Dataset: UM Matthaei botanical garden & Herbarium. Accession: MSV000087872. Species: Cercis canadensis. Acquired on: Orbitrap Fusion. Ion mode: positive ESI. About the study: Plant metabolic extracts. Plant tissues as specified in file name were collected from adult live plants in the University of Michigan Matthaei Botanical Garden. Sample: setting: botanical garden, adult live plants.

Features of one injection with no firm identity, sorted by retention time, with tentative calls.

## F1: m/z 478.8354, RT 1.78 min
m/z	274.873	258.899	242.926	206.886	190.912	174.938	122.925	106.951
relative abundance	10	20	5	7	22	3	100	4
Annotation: Reads as inorganic or metal-containing ion. (p = 0.80)

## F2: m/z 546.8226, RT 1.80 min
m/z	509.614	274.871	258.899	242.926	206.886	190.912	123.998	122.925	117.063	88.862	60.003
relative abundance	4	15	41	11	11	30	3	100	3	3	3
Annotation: Reads as inorganic or metal-containing ion. (p = 0.80)

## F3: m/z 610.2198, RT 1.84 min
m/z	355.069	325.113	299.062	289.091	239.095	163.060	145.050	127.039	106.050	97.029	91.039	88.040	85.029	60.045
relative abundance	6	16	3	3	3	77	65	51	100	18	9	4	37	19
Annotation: Small ions: 106.050 C3H8NO3+, 97.029 C5H5O2+, 91.039 C3H7O3+, 85.029 C4H5O2+, 60.045 C2H6NO+.

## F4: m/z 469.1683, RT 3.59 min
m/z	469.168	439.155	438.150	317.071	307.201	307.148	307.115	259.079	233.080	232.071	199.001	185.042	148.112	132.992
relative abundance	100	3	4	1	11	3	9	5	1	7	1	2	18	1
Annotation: The ion is C20H30NaO11+. A better scan would help confirm this.

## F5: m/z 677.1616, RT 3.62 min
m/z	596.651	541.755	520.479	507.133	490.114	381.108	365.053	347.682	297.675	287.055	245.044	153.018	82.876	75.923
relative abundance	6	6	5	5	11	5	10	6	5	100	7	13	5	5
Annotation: Tentative formulas, best first: C33H29N2O14+ (score 0.12, explains 63%).

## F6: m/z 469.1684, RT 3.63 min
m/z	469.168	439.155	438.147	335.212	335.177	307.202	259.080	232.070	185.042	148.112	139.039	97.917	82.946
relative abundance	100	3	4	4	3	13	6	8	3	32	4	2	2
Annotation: The ion is C20H30NaO11+. A better scan would help confirm this.

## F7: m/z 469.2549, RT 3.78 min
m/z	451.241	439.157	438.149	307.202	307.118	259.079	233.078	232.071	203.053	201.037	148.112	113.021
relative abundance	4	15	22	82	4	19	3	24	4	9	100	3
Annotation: Mass differences fit C6H10O5 to 307.202. Small ions: 148.112 C10H14N+.

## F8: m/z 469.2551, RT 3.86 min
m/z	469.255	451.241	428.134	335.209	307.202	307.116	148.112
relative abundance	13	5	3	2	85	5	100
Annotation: Mass differences fit C6H10O5 to 307.202. Small ions: 148.112 C10H14N+.
